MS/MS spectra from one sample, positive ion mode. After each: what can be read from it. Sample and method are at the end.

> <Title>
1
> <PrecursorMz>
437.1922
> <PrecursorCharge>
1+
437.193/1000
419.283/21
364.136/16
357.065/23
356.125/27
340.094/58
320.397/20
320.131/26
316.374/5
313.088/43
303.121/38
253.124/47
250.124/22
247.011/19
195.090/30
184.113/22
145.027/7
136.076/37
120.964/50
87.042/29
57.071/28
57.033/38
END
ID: Tentative composition C24H30NaO6+. This ion alone may not settle the call. Retention 2.2 min.

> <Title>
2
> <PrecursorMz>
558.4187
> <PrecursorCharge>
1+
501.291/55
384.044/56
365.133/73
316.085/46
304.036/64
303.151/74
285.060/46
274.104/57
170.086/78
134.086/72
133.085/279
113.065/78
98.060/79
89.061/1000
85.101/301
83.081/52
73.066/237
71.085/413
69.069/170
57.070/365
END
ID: Peaks explained: 133.085 C6H13O3+, 85.101 C6H13+, 71.085 C5H11+, 57.070 C4H9+. Composition C27H60NO10+; not identified further. Class: Organooxygen compounds. Retention 2.2 min.

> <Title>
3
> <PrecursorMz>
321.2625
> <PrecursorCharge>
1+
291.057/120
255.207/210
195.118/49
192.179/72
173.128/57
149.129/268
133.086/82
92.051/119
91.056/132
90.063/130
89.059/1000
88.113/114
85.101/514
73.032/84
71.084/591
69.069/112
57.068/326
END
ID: Ion C17H37O5+, likely [M+H]+ of C17H36O5; structure open. Class: Organooxygen compounds. This scan alone may not settle the call. Retention 2.3 min.
Chance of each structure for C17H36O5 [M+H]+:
  33% 2-[2-[2-(2-nonoxyethoxy)ethoxy]ethoxy]ethanol, CCCCCCCCCOCCOCCOCCOCCO
  3% 2-[2-[2-[2-(3-methyloctoxy)ethoxy]ethoxy]ethoxy]ethanol, CCCCCC(C)CCOCCOCCOCCOCCO
  64% none of these

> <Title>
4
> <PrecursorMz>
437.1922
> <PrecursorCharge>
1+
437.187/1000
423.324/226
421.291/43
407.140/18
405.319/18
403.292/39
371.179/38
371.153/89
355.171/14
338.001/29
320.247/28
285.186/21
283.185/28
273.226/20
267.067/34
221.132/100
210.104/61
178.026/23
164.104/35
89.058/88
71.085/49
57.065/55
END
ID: Fragments with one fitting formula: 89.058 C4H9O2+, 71.085 C5H11+. Often a marker: 89.058 (polyethylene glycol unit); isomers are possible. No confident formula. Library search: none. Retention 2.3 min.

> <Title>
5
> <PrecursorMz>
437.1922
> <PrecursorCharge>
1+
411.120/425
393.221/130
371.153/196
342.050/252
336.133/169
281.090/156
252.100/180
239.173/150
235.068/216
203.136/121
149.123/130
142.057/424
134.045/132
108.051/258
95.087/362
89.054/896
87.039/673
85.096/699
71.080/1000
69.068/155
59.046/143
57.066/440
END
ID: Tentative composition C24H30NaO6+. This ion alone may not settle the call. Much of the strong signal is not assigned to this ion. Retention 2.3 min.

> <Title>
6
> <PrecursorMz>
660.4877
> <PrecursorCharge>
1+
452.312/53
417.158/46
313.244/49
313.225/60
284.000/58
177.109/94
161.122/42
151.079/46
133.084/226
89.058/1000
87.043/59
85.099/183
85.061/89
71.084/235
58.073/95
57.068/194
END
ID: Tentative composition C32H70NO12+. This scan alone may not settle the call. Retention 2.3 min.
Chance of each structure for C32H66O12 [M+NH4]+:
  24% CCCCCCCCCCOCCOCCOCCOCCOCCOCCOCCOCCOCCOCCOCCO
  3% CCCCCCCCOCCCCOCCOCCOCCOCCOCCOCCOCCOCCOCCOCCO
  73% none of these

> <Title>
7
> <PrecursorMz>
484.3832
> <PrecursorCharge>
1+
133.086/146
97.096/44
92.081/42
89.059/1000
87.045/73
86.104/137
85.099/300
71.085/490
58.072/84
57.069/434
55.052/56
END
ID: Assigned ions: 89.059 C4H9O2+, 71.085 C5H11+. Tentatively CCCCCCCCCCOCCOCCOCCOCCOCCOCCOCCO or a related isomer (C24H50O8, [M+NH4]+). Class: Organooxygen compounds. Retention 2.3 min.
Chance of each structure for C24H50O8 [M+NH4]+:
  67% CCCCCCCCCCOCCOCCOCCOCCOCCOCCOCCO
  33% none of these

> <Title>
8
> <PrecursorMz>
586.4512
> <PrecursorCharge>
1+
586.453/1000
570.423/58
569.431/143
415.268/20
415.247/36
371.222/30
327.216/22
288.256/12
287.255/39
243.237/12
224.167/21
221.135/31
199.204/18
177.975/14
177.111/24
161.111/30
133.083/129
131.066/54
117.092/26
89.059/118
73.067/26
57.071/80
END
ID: Fragments: 570.423 C28H60NO10+, 287.255 C17H35O3+, 177.111 C8H17O4+, 117.092 C6H13O2+, 89.059 C4H9O2+, 57.071 C4H9+. Tentative composition C29H64NO10+. Retention 2.4 min.

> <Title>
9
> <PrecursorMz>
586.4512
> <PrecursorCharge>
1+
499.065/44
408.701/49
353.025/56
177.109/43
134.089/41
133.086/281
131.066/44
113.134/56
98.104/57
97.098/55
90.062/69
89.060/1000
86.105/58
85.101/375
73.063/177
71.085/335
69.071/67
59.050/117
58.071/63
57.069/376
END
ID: Assigned ions: 89.060 C4H9O2+, 85.101 C6H13+, 57.069 C4H9+. Tentatively CCCCCCCCCCCOCCOCCOCCOCCOCCOCCOCCOCCOCCO or a related isomer (C29H60O10, [M+NH4]+). Class: Organooxygen compounds. Retention 2.4 min.
Chance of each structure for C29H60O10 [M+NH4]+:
  50% CCCCCCCCCCCOCCOCCOCCOCCOCCOCCOCCOCCOCCO
  50% none of these

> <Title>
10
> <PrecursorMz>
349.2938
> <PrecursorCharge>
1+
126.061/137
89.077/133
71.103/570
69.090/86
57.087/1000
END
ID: Composition C19H41O5+; not identified further. This scan alone may not settle the call. Much of the strong signal is not assigned to this ion. Retention 2.5 min.

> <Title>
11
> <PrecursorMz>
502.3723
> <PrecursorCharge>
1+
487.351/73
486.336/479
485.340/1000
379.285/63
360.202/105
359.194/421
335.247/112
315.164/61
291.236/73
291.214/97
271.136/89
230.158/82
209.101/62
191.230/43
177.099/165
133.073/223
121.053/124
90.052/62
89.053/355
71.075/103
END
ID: Tentative composition C27H52NO7+. This scan alone may not settle the call. Retention 2.6 min.

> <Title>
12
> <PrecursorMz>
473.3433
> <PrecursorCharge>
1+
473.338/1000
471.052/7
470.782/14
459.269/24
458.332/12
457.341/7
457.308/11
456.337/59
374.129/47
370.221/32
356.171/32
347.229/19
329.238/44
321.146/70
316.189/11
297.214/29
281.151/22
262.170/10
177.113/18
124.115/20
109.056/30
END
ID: Tentative composition C24H50NaO7+. This ion alone may not settle the call. Retention 2.6 min.

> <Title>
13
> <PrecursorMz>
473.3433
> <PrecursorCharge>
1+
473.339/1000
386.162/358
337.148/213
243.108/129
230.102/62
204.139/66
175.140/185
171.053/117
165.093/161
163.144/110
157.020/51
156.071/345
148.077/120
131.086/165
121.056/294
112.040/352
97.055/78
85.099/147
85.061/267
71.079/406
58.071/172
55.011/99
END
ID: Composition C24H50NaO7+; not identified further. This ion alone may not settle the call. Much of the strong signal is not assigned to this ion. Retention 2.6 min.

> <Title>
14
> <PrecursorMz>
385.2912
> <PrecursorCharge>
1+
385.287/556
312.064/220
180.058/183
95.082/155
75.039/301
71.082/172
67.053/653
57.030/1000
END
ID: Composition C20H42NaO5+; not identified further. This ion alone may not settle the call. Retention 2.6 min.

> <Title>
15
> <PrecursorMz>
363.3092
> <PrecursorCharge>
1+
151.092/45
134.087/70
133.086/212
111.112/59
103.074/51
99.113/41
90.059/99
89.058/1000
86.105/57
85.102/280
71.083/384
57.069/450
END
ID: Fragment formulas: 103.074 C5H11O2+, 85.102 C6H13+, 57.069 C4H9+. [M+H]+ of C20H42O5; probably 3,6,9,12-Tetraoxatetracosan-1-ol, CCCCCCCCCCCCOCCOCCOCCOCCO or a near isomer. Class: Organooxygen compounds. Retention 2.6 min.
Chance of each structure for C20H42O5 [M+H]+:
  88% 3,6,9,12-Tetraoxatetracosan-1-ol, CCCCCCCCCCCCOCCOCCOCCOCCO
  12% none of these

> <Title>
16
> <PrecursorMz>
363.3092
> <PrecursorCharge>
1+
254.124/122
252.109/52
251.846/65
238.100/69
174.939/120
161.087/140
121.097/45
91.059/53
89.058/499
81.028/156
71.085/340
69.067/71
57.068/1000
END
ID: [M+H]+ of C20H42O5; probably 3,6,9,12-Tetraoxatetracosan-1-ol, CCCCCCCCCCCCOCCOCCOCCOCCO or a near isomer. Class: Organooxygen compounds. This scan alone may not settle the call. Retention 2.6 min.
Chance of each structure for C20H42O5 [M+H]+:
  42% 3,6,9,12-Tetraoxatetracosan-1-ol, CCCCCCCCCCCCOCCOCCOCCOCCO
  58% none of these

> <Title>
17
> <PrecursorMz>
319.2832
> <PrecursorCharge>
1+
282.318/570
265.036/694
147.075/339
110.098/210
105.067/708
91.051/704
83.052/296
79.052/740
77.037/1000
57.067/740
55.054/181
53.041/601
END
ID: Tentative composition C18H39O4+. This scan alone may not settle the call. Much of the strong signal is not assigned to this ion. Retention 2.7 min.

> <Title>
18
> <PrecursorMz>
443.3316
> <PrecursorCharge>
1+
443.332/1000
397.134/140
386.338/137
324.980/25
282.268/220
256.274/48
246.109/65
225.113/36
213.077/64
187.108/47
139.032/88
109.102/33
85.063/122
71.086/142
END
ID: Reads as siloxane background ion. This scan alone may not settle the call. Retention 2.7 min.

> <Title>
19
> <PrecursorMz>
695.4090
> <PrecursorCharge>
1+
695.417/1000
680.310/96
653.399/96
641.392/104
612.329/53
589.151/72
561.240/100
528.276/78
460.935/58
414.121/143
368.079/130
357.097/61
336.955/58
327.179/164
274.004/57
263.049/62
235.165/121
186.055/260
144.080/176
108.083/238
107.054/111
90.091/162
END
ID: Precursor loses C2H2O to 653.399. Fragments with one fitting formula: 90.091 C4H12NO+. No confident formula. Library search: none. Retention 2.7 min.

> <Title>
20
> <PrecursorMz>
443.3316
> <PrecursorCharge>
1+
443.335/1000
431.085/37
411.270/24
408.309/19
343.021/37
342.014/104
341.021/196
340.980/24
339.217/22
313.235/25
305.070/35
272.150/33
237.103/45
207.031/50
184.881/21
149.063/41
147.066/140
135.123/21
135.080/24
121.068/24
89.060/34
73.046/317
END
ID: Reads as siloxane background ion. This scan alone may not settle the call. Retention 2.7 min.

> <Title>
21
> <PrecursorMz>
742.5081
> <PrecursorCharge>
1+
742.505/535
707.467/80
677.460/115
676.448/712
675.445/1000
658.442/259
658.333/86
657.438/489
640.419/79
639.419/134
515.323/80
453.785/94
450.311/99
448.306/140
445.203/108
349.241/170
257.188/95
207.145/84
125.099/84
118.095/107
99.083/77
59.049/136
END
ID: Fragments: 675.445 C39H63O9+, 657.438 C39H61O8+. [M+NH4]+ of C40H68O11; best candidate, uncertain: Nigericin, COC1CC(CC2CCC(C)C(C(C)C(=O)O)O2)OC2(OC(C)(C3CCC(C)(C4OC(C5OC(O)(CO)C(C)CC5C)CC4C)O3)CC2C)C1C. Retention 2.7 min.
Chance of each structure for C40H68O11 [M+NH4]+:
  51% Nigericin, COC1CC(CC2CCC(C)C(C(C)C(=O)O)O2)OC2(OC(C)(C3CCC(C)(C4OC(C5OC(O)(CO)C(C)CC5C)CC4C)O3)CC2C)C1C
  18% Abierixin, COC1CC(CC(O)CCC(C)C=C(C)C(=O)O)OC2(OC(C)(C3CCC(C)(C4OC(C5OC(O)(CO)C(C)CC5C)CC4C)O3)CC2C)C1C
  31% none of these

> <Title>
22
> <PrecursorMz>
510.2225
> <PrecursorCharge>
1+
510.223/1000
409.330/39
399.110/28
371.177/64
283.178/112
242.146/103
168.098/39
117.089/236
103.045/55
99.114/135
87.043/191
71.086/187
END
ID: Fragments with one fitting formula: 87.043 C4H7O2+, 71.086 C5H11+. No confident formula. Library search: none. Retention 2.8 min.

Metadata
Source: Antarctic bacteria
Mass spectrometer: Agilent QTOF
Dataset: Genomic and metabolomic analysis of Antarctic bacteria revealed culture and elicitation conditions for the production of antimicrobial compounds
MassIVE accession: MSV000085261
